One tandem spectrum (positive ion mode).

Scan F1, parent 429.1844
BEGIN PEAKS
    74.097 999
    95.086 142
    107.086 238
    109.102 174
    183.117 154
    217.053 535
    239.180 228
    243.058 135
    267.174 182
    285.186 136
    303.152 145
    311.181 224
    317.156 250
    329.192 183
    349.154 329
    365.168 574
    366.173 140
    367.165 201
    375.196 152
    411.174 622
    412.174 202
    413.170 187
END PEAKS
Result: Small ions: 109.102 C8H13+, 107.086 C8H11+, 95.086 C7H11+, 74.097 C4H12N+. tR 357 s.

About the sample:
Source given for the study: environmental samples
Mass spectrometer: Q Exactive HF
Preparation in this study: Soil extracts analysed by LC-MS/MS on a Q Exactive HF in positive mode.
Method: positive mode LC-MS/MS, Q Exactive HF
Setting: forest
Material: forest soil
Dataset: Tuebingen Forest Soil Meta-Metabolome
